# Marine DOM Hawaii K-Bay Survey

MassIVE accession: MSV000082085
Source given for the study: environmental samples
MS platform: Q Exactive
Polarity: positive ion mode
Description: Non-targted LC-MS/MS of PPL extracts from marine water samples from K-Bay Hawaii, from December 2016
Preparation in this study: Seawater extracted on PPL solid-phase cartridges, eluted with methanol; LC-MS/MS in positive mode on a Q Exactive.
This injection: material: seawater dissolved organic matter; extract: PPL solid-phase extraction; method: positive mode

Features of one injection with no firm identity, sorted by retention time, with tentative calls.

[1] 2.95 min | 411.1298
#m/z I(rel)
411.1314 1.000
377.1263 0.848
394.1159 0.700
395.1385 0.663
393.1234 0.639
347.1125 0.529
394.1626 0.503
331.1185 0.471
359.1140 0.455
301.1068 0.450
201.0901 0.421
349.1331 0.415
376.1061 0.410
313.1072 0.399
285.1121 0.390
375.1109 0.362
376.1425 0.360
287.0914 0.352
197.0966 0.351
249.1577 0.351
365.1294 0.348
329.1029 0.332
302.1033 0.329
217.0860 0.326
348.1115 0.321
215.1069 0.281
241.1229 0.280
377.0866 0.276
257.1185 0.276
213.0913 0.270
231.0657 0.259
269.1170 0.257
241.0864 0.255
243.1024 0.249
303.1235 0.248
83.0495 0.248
Precursor loses CH2O2 + H2O to 347.1125, C6H12O6 to 231.0657. Fragments with one fitting formula: 83.0495 C5H7O+. Formula: undetermined. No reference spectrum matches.

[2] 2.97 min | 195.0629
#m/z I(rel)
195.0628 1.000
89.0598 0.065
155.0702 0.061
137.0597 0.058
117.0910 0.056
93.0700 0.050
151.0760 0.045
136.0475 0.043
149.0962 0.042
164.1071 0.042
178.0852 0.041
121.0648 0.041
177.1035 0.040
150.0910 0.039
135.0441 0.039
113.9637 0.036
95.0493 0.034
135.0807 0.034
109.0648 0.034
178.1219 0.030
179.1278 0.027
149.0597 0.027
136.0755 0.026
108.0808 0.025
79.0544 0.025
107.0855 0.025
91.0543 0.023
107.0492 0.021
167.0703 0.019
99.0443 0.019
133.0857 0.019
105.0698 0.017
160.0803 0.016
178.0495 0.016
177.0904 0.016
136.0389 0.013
Best ion formula, uncertain: C8H12NaO4+.

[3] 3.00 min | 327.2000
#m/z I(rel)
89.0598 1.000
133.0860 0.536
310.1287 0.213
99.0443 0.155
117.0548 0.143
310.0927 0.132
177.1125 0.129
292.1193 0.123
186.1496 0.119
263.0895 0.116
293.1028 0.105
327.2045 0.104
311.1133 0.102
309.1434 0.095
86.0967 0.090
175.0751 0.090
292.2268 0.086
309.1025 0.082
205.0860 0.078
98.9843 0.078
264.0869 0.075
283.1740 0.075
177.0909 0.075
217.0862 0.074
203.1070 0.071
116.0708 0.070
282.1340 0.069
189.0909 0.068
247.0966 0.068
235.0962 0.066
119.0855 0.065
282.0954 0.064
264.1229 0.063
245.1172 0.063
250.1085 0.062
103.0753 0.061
[M+H]+ of C14H30O8; a weak lead is heptaethylene glycol, OCCOCCOCCOCCOCCOCCOCCO or something close to it.
Peak formulas, by exact mass: 89.0598 C4H9O2+; 99.0443 C5H7O2+; 103.0753 C5H11O2+; 117.0548 C5H9O3+; 119.0855 C9H11+; 133.0860 C6H13O3+; 175.0751 C11H11O2+; 177.0909 C11H13O2+; 177.1125 C8H17O4+; 283.1740 C12H27O7+; 327.2045 precursor
Candidates for C14H30O8 [M+H]+, with the chance of each: 13% heptaethylene glycol, OCCOCCOCCOCCOCCOCCOCCO; 87% something else

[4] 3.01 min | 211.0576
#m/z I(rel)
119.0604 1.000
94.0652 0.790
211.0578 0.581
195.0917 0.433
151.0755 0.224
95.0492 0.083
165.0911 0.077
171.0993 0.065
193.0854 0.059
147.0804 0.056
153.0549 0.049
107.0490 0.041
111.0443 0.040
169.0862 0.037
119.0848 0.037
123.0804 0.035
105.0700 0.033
Fragments with one fitting formula: 119.0604 C7H7N2+. Formula: undetermined. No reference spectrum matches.

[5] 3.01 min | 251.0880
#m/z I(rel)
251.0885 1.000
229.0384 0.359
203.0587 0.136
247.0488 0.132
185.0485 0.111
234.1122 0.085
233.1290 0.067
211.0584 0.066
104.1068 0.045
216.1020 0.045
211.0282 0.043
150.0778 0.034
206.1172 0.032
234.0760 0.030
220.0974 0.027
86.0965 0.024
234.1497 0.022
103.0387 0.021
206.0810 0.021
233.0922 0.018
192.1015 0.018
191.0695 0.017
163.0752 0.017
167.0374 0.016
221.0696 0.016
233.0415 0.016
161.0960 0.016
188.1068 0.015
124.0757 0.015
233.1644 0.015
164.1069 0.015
Fragments with one fitting formula: 103.0387 C4H7O3+. Formula: undetermined. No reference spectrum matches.

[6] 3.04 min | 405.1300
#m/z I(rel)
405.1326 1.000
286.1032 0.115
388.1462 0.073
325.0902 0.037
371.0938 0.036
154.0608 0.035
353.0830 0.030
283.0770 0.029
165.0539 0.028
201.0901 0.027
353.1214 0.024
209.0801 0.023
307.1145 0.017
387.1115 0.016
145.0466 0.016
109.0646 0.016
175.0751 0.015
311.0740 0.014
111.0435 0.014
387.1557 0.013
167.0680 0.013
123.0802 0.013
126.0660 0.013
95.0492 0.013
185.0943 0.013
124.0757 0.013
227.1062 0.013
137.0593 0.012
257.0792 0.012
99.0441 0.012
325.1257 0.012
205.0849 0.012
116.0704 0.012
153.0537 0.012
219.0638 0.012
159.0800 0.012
Fragments with one fitting formula: 154.0608 C6H8N3O2+, 126.0660 C5H8N3O+, 116.0704 C5H10NO2+. Formula: undetermined. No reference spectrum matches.

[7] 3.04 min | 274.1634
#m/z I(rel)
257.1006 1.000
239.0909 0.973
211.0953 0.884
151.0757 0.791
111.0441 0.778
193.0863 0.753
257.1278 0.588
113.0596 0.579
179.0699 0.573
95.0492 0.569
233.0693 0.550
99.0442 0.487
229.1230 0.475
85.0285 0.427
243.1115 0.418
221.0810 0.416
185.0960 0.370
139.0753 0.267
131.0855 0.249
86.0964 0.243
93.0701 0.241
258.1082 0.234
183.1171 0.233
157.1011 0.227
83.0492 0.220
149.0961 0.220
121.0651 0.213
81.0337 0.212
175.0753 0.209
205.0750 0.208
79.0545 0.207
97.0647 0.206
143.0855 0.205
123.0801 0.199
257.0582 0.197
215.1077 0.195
Fragments with one fitting formula: 157.1011 C12H13+, 143.0855 C11H11+, 131.0855 C10H11+, 93.0701 C7H9+, 86.0964 C5H12N+, 85.0285 C4H5O2+, 81.0337 C5H5O+, 79.0545 C6H7+. Possible markers: 86.0964 (leucine or isoleucine immonium). Formula: undetermined. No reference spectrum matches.

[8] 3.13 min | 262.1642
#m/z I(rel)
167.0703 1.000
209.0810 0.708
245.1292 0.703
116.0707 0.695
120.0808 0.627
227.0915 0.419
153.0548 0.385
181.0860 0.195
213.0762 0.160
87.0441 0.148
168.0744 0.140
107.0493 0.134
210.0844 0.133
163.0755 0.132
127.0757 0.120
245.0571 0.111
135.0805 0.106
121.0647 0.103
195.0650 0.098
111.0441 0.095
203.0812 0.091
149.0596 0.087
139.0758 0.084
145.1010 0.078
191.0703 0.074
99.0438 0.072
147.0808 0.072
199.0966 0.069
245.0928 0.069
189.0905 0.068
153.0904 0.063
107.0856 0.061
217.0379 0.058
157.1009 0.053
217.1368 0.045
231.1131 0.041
Best ion formula, uncertain: C12H24NO5+. This ion alone may not settle the call.
Peak formulas, by exact mass: 87.0441 C4H7O2+; 99.0438 C5H7O2+; 107.0493 C7H7O+; 107.0856 C8H11+; 111.0441 C6H7O2+; 116.0707 C5H10NO2+; 120.0808 C8H10N+; 121.0647 C8H9O+; 127.0757 C7H11O2+; 135.0805 C9H11O+; 139.0758 C8H11O2+; 145.1010 C11H13+; 147.0808 C10H11O+; 149.0596 C9H9O2+; 153.0904 C9H13O2+; 163.0755 C10H11O2+; 167.0703 C9H11O3+; 181.0860 C10H13O3+; 199.0966 C10H15O4+

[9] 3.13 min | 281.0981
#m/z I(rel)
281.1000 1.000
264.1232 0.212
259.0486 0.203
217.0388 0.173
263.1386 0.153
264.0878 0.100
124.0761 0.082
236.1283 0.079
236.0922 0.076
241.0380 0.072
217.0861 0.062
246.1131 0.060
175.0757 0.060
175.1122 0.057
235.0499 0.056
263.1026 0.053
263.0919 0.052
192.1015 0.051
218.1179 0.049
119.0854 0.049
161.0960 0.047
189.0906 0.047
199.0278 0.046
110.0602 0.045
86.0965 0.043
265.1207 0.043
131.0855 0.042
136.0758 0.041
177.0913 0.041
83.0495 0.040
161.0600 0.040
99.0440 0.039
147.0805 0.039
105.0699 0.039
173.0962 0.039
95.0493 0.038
Fragments with one fitting formula: 131.0855 C10H11+, 119.0854 C9H11+, 105.0699 C8H9+, 83.0495 C5H7O+. Formula: undetermined. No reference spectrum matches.

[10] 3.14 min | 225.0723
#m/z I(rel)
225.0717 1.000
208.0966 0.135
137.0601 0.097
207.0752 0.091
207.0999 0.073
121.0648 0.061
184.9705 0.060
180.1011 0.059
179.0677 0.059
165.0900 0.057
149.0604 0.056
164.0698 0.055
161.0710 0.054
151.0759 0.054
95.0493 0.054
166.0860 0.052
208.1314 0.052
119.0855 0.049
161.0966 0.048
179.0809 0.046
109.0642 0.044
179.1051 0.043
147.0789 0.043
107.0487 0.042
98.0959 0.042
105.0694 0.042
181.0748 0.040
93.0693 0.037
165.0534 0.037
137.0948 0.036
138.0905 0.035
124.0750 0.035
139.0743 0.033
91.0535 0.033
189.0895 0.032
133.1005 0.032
Precursor loses CH2O2 to 179.0677. Fragments with one fitting formula: 93.0693 C7H9+. Formula: undetermined. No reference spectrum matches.

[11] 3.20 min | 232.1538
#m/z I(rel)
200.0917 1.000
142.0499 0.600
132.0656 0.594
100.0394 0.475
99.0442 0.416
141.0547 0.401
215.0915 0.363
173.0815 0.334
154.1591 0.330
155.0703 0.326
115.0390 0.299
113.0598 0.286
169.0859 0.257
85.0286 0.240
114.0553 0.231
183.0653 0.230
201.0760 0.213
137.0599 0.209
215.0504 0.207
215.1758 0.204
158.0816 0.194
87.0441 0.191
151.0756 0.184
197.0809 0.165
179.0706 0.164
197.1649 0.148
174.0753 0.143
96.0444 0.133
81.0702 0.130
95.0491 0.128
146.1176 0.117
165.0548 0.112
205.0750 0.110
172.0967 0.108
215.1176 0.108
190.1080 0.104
Best ion formula, uncertain: C11H22NO4+. This spectrum alone may not be enough to confirm it.
Peak formulas, by exact mass: 81.0702 C6H9+; 85.0286 C4H5O2+; 87.0441 C4H7O2+; 95.0491 C6H7O+; 96.0444 C5H6NO+; 99.0442 C5H7O2+; 100.0394 C4H6NO2+; 113.0598 C6H9O2+; 114.0553 C5H8NO2+; 115.0390 C5H7O3+; 132.0656 C5H10NO3+; 137.0599 C8H9O2+; 146.1176 C7H16NO2+; 151.0756 C9H11O2+; 154.1591 C10H20N+; 155.0703 C8H11O3+; 158.0816 C7H12NO3+; 169.0859 C9H13O3+; 172.0967 C8H14NO3+; 173.0815 C8H13O4+; 174.0753 C7H12NO4+; 190.1080 C8H16NO4+

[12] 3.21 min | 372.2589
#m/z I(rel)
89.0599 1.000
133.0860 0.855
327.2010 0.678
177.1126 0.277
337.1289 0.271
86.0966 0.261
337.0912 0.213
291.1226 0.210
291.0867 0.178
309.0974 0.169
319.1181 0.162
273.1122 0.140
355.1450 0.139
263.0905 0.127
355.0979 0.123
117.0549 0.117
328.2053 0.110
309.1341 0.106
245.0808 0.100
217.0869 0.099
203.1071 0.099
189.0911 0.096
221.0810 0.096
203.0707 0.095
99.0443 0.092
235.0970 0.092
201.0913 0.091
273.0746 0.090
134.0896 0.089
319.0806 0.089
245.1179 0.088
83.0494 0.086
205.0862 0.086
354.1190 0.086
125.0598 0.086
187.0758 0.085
Ion formula C16H38NO8+; adduct and structure open. This scan alone may not settle the call.
Peak formulas, by exact mass: 83.0494 C5H7O+; 89.0599 C4H9O2+; 99.0443 C5H7O2+; 117.0549 C5H9O3+; 125.0598 C7H9O2+; 133.0860 C6H13O3+; 177.1126 C8H17O4+; 189.0911 C12H13O2+; 203.1071 C13H15O2+; 327.2010 C14H31O8+

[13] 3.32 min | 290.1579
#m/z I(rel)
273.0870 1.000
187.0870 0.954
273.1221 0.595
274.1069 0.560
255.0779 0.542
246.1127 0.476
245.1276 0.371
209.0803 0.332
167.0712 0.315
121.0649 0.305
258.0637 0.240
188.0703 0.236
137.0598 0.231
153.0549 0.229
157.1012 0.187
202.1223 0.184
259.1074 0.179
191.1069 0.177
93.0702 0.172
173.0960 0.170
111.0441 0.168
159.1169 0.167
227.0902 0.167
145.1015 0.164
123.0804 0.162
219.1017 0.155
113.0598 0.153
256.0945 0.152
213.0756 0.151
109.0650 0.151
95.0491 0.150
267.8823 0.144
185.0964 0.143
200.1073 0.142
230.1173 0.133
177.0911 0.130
Fragments with one fitting formula: 159.1169 C12H15+, 157.1012 C12H13+, 145.1015 C11H13+, 109.0650 C7H9O+, 93.0702 C7H9+. Formula: undetermined. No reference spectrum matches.

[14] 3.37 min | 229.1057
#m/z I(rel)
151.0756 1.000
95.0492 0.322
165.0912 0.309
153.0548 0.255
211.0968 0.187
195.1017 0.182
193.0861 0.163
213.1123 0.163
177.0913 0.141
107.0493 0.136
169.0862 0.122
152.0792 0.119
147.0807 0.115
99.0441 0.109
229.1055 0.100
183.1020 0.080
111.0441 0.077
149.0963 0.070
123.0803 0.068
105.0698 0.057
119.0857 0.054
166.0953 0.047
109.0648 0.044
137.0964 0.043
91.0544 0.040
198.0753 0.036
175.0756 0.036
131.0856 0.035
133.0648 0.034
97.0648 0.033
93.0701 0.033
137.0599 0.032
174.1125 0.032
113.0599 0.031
C11H17O5+; most likely C11H16O5 as [M+H]+. No structure assigned.
Peak formulas, by exact mass: 95.0492 C6H7O+; 99.0441 C5H7O2+; 105.0698 C8H9+; 107.0493 C7H7O+; 109.0648 C7H9O+; 111.0441 C6H7O2+; 119.0857 C9H11+; 123.0803 C8H11O+; 137.0964 C9H13O+; 147.0807 C10H11O+; 149.0963 C10H13O+; 151.0756 C9H11O2+; 153.0548 C8H9O3+; 165.0912 C10H13O2+; 169.0862 C9H13O3+; 183.1020 C10H15O3+; 193.0861 C11H13O3+; 211.0968 C11H15O4+; 229.1055 precursor

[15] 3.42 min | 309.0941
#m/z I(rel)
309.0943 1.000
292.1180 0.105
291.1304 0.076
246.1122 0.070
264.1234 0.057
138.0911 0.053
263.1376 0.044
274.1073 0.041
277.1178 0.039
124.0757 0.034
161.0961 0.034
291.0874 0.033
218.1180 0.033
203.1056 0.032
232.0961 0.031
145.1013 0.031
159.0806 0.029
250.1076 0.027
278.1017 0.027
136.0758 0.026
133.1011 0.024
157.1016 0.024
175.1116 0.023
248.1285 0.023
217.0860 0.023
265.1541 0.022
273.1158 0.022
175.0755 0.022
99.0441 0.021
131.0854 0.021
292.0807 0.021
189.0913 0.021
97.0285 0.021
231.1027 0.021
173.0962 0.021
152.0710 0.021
Fragments with one fitting formula: 157.1016 C12H13+, 145.1013 C11H13+, 131.0854 C10H11+. Formula: undetermined. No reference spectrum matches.

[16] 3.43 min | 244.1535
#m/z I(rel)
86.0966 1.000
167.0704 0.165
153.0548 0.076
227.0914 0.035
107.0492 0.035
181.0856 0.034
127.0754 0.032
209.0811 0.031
Best ion formula, uncertain: C12H22NO4+.
Peak formulas, by exact mass: 86.0966 C5H12N+; 167.0704 C9H11O3+
